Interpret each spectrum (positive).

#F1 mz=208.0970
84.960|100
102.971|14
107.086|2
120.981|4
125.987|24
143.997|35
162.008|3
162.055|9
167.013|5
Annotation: Probably not a sample metabolite as such: calcium adduct ion, CaC5H18N3O3+. (p = 0.67). It comes off at 9.7 min.

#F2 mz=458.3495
85.102|30 C6H13+
89.060|81
93.071|9 C7H9+
121.065|73 C8H9O+
133.086|59
165.091|56 C10H13O2+
177.113|10
209.118|18 C12H17O3+
247.206|14 C17H27O+
283.264|100 C18H35O2+
291.233|15
315.181|93 C16H27O6+
441.320|26
458.351|8 C25H48NO6+ precursor
Annotation: Tentatively CCCCCCCCCc1ccc(OCCOCCOCCOCCOCCO)cc1 or a related isomer (C25H44O6, [M+NH4]+). (p = 0.51). It comes off at 9.7 min.
Chance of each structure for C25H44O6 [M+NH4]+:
  CCCCCCC(C)(C)c1ccc(OCCOCCOCCOCCOCCO)cc1 0.28
  CCCCCCCCCc1ccc(OCCOCCOCCOCCOCCO)cc1 0.14
  not listed 0.58

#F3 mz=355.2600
107.086|9 C8H11+
134.097|7 C9H12N+
135.081|8 C9H11O+
152.107|13 C9H14NO+
153.091|9 C9H13O2+
162.092|18 C10H12NO+
180.102|65 C10H14NO2+
190.086|3
198.113|10 C10H16NO3+
208.097|100
226.108|62 C11H16NO4+
264.160|16
Annotation: Ion C19H35N2O4+, likely [M+NH4]+ of C19H31NO4; structure open. (p = 0.89). It comes off at 9.7 min.

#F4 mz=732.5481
85.102|13 C6H13+
87.045|10 C4H7O2+
89.060|100 C4H9O2+
97.102|6 C7H13+
111.117|4 C8H15+
117.092|10 C6H13O2+
131.070|3
133.086|48 C6H13O3+
175.097|4
177.112|19 C8H17O4+
213.222|4 C14H29O+
221.139|4
257.248|5 C16H33O2+
301.273|4
Annotation: Tentatively CCCCCCCCCCCCOCCOCCOCCOCCOCCOCCOCCOCCOCCOCCOCCOCCO or a related isomer (C36H74O13, [M+NH4]+). Likely class: Organooxygen compounds. (p = 0.55). It comes off at 9.7 min.
Chance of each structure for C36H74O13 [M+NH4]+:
  CCCCCCCCCCCCOCCOCCOCCOCCOCCOCCOCCOCCOCCOCCOCCOCCO 0.55
  not listed 0.45

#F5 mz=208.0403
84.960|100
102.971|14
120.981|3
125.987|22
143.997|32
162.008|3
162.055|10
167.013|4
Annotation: Probably not a sample metabolite as such: calcium adduct ion, CaC7H10N3O2+. (p = 0.80). It comes off at 9.8 min.

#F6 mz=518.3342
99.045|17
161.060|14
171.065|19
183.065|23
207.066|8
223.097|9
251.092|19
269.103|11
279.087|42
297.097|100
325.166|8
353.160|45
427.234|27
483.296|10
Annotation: Tentative composition C26H48NO9+. This scan alone may not settle the call. Much of the strong signal is not assigned to this ion. It comes off at 9.8 min.

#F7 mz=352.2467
81.019|100 CH5O4+
94.027|23 C3H5NNaO+
95.035|2
108.043|7 C4H7NNaO+
122.058|5 C5H9NNaO+
136.074|7 C6H11NNaO+
150.089|23 C7H13NNaO+
164.105|2
165.113|29 C7H17O4+
180.100|9 C8H15NNaO2+
192.100|5 C9H15NNaO2+
194.116|87 C9H17NNaO2+
210.110|20 C9H17NNaO3+
350.230|2
Annotation: Ion C18H35NNaO4+, likely [M+Na]+ of C18H35NO4; structure open. (p = 0.78). It comes off at 9.8 min.
Chance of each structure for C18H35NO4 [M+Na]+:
  CCCCCCCCC1OOC(CCCCCCCC(N)=O)O1 (in silico) 0.19
  not listed 0.81

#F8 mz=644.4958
85.102|15 C6H13+
87.045|7 C4H7O2+
89.060|100 C4H9O2+
111.117|4
117.091|8 C6H13O2+
133.086|59 C6H13O3+
177.112|18 C8H17O4+
236.925|5
257.248|9 C16H33O2+
301.274|6 C18H37O3+
304.911|5
372.899|3
488.538|3
627.466|7
Annotation: Tentatively CCCCCCCCCCCCOCCOCCOCCOCCOCCOCCOCCOCCOCCOCCO or a related isomer (C32H66O11, [M+NH4]+). Likely class: Organooxygen compounds. (p = 0.66). It comes off at 9.8 min.
Chance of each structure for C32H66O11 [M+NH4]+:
  CCCCCCCCCCCCOCCOCCOCCOCCOCCOCCOCCOCCOCCOCCO 0.66
  CC(C)CC(C)CC(CC(C)C)OCCOCCOCCOCCOCCOCCOCCOCCOCCOCCO 0.03
  not listed 0.31

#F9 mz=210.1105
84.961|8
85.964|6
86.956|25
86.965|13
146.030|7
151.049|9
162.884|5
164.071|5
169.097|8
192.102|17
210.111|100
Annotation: Ion formula C9H17NNaO3+; adduct and structure open. Another ion of the same compound would help confirm this. It comes off at 9.8 min.

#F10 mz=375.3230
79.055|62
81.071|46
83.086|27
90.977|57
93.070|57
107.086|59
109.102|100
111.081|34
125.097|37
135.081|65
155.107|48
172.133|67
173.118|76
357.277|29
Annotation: Fragments with one fitting formula: 135.081 C9H11O+, 125.097 C8H13O+, 111.081 C7H11O+, 109.102 C8H13+, 107.086 C8H11+, 93.070 C7H9+, 83.086 C6H11+, 81.071 C6H9+, 79.055 C6H7+. It comes off at 9.8 min.

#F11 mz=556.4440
85.102|18 C6H13+
87.045|5 C4H7O2+
89.060|100 C4H9O2+
90.977|4
117.091|5 C6H13O2+
133.086|50 C6H13O3+
177.113|17 C8H17O4+
216.923|5
221.139|4 C10H21O5+
226.952|6
257.248|6 C16H33O2+
301.273|5
371.228|7 C16H35O9+
539.417|10 C28H59O9+
Annotation: Tentatively Octaethylene glycol monododecyl ether, CCCCCCCCCCCCOCCOCCOCCOCCOCCOCCOCCOCCO or a related isomer (C28H58O9, [M+NH4]+). (p = 0.58). It comes off at 9.8 min.
Chance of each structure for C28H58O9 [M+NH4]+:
  Octaethylene glycol monododecyl ether, CCCCCCCCCCCCOCCOCCOCCOCCOCCOCCOCCOCCO 0.58
  not listed 0.42

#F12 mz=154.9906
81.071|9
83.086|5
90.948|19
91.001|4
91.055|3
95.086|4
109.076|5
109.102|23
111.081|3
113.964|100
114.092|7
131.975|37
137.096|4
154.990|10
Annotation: Probably not a sample metabolite as such: iron adduct ion, FeC4H7N2O+. (p = 0.92). It comes off at 9.8 min.

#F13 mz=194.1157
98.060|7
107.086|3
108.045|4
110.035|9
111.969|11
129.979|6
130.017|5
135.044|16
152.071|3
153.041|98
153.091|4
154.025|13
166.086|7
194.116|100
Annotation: Ion formula C9H17NNaO2+; adduct and structure open. Another ion of the same compound would help confirm this. Much of the strong signal is not assigned to this ion. It comes off at 9.8 min.

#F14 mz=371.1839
101.060|2 C5H9O2+
111.042|6 C4H8NaO2+
120.066|1
124.087|1
129.056|3 C6H9O3+
147.065|2 C6H11O4+
259.058|34 C12H12NaO5+
259.085|2
294.054|3
371.184|100 C20H28NaO5+ precursor
Annotation: Tentative composition C20H28NaO5+. This scan alone may not settle the call. (p = 0.72). It comes off at 9.9 min.

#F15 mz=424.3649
85.102|15 C6H13+
89.060|100
90.977|16
97.102|3
133.086|58
151.097|4 C6H15O4+
177.113|8
195.123|4 C8H19O5+
220.935|15
239.149|25 C10H23O6+
257.247|6
288.923|9
301.277|4
407.338|33 C22H47O6+
Annotation: [M+NH4]+ of C22H46O6; probably Laureth-5, CCCCCCCCCCCCOCCOCCOCCOCCOCCO or a near isomer. Likely class: Organooxygen compounds. (p = 0.80). It comes off at 9.9 min.
Chance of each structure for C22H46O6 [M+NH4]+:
  Laureth-5, CCCCCCCCCCCCOCCOCCOCCOCCOCCO 0.80
  not listed 0.20

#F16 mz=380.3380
85.102|18 C6H13+
89.060|100
97.102|3
99.118|3
107.071|7 C4H11O3+
133.086|41
151.097|7 C6H15O4+
177.112|10
195.123|42 C8H19O5+
257.248|6
363.311|46 C20H43O5+
Annotation: [M+NH4]+ of C20H42O5; probably 3,6,9,12-Tetraoxatetracosan-1-ol, CCCCCCCCCCCCOCCOCCOCCOCCO or a near isomer. Likely class: Organooxygen compounds. (p = 0.83). It comes off at 9.9 min.
Chance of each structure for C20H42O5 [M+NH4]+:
  3,6,9,12-Tetraoxatetracosan-1-ol, CCCCCCCCCCCCOCCOCCOCCOCCO 0.83
  2-[2-[2-[2-(3-methylundecoxy)ethoxy]ethoxy]ethoxy]ethanol, CCCCCCCCC(C)CCOCCOCCOCCOCCO 0.06
  not listed 0.11

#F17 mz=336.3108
81.071|14 C6H9+
83.086|9 C6H11+
85.102|24 C6H13+
89.060|100
90.977|15
95.086|14 C7H11+
97.102|11 C7H13+
107.071|7 C4H11O3+
109.102|11 C8H13+
133.086|27
151.097|71 C6H15O4+
158.964|14
301.289|8
319.282|20
Annotation: [M+NH4]+ of C18H38O4; probably Triethylene Glycol Monododecyl Ether, CCCCCCCCCCCCOCCOCCOCCO or a near isomer. (p = 0.77). It comes off at 9.9 min.
Chance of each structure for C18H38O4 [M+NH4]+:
  Triethylene Glycol Monododecyl Ether, CCCCCCCCCCCCOCCOCCOCCO 0.77
  2-[2-[2-(3-methylundecoxy)ethoxy]ethoxy]ethanol, CCCCCCCCC(C)CCOCCOCCOCCO 0.03
  not listed 0.20

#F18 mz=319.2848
83.086|4 C6H11+
85.010|4
85.102|18 C6H13+
89.060|100
95.087|5 C7H11+
107.071|5 C4H11O3+
133.087|16
151.097|31 C6H15O4+
165.093|4
175.974|6
232.038|4
278.044|5
289.137|5
301.291|4
Annotation: [M+H]+ of C18H38O4; probably Triethylene Glycol Monododecyl Ether, CCCCCCCCCCCCOCCOCCOCCO or a near isomer. Likely class: Organooxygen compounds. (p = 0.79). It comes off at 9.9 min.
Chance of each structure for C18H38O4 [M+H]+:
  Triethylene Glycol Monododecyl Ether, CCCCCCCCCCCCOCCOCCOCCO 0.79
  not listed 0.21

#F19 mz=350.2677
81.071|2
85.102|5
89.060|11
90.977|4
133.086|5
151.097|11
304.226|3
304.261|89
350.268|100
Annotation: Fragments with one fitting formula: 133.086 C6H13O3+, 89.060 C4H9O2+, 85.102 C6H13+. Tentative formulas, best first: C19H37NNaO3+ (score 0.10, explains 93%). It comes off at 9.9 min.

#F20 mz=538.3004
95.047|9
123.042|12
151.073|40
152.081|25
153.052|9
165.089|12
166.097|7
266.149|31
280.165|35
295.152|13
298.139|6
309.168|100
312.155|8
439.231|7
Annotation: Tentative formulas, best first: C26H45NNaO9+ (score 0.22, explains 97%). It comes off at 9.9 min.

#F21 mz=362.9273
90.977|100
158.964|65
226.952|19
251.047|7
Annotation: Probably not a sample metabolite as such: salt cluster ion, C5H5O10Na6+. (p = 0.94). It comes off at 10.1 min.

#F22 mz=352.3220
81.071|88 C6H9+
83.086|16 C6H11+
95.086|91 C7H11+
97.102|13 C7H13+
109.102|50 C8H13+
121.102|11 C9H13+
123.117|37 C9H15+
127.112|12 C8H15O+
135.117|9 C10H15+
137.133|13 C10H17+
141.128|9 C9H17O+
317.285|15 C22H37O+
335.295|100 C22H39O2+
352.322|23 C22H42NO2+ precursor
Annotation: Tentatively the lipid FA 22:3 (C22H38O2, [M+NH4]+). (p = 0.55). It comes off at 10.1 min.

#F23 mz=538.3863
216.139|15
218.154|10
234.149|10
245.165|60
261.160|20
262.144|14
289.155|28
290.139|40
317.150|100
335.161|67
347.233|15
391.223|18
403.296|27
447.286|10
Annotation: Tentative formulas, best first: C29H52N3O6+ (score 0.18, explains 65%). It comes off at 10.1 min.

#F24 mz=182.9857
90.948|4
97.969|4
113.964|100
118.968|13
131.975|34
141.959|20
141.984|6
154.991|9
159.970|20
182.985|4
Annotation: Likely inorganic or metal-containing ion. (p = 0.80). It comes off at 10.1 min.

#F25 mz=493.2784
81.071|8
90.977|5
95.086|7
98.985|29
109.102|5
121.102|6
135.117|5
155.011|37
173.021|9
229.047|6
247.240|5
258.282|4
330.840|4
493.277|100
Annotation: Fragments with one fitting formula: 121.102 C9H13+, 109.102 C8H13+, 95.086 C7H11+, 81.071 C6H9+. It comes off at 10.1 min.

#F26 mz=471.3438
136.076|5 C8H10NO+
149.096|14 C10H13O+
151.112|6 C10H15O+
154.087|3
176.107|19 C11H14NO+
178.123|38 C11H16NO+
204.102|8 C12H14NO2+
222.113|16 C12H16NO3+
224.128|3
240.123|4 C12H18NO4+
250.108|100 C13H16NO4+
268.118|42
324.181|21
380.243|9
Annotation: Tentative composition C25H47N2O6+. Another ion of the same compound would help confirm this. (p = 0.57). It comes off at 10.1 min.

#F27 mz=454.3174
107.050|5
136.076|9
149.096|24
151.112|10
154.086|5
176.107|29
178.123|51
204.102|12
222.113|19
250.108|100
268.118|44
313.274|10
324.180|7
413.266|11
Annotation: Tentative formulas, best first: C25H44NO6+ (score 0.54, explains 75%). Assuming C25H44NO6+: main product ions: 313.274 C19H37O3+, 268.118 C13H18NO5+, 222.113 C12H16NO3+, 204.102 C12H14NO2+, 178.123 C11H16NO+, 176.107 C11H14NO+, 151.112 C10H15O+, 149.096 C10H13O+, 136.076 C8H10NO+, 107.050 C7H7O+. It comes off at 10.2 min.

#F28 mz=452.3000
149.024|15 C8H5O3+
175.075|4 C11H11O2+
176.107|34 C11H14NO+
192.102|9 C11H14NO2+
202.086|16 C12H12NO2+
206.082|27 C11H12NO3+
220.097|30 C12H14NO3+
222.113|6 C12H16NO3+
238.109|8 C12H16NO4+
248.092|100 C13H14NO4+
266.103|22 C13H16NO5+
304.156|4
322.165|7
343.222|4
Annotation: Tentative composition C25H42NO6+. Another ion of the same compound would help confirm this. (p = 0.50). It comes off at 10.2 min.

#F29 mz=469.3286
149.096|4 C10H13O+
175.076|3
176.107|22 C11H14NO+
192.102|6 C11H14NO2+
202.087|13 C12H12NO2+
206.081|20 C11H12NO3+
220.097|26 C12H14NO3+
222.113|5 C12H16NO3+
238.108|8 C12H16NO4+
248.092|100 C13H14NO4+
266.103|27
304.155|7
322.165|18
378.228|13
Annotation: Ion C25H45N2O6+, likely [M+NH4]+ of C25H41NO6; structure open. (p = 0.81). It comes off at 10.2 min.

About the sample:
Species: Mus musculus
Mass spectrometer: Q Exactive
Study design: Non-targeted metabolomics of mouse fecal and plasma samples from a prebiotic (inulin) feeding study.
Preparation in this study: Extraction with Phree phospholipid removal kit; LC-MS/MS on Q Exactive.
Treatment: inulin prebiotic
Material: plasma
Extract: Phree phospholipid removal kit
Title: Plasma and Fecal Samples
Tags: metabolomics, plasma
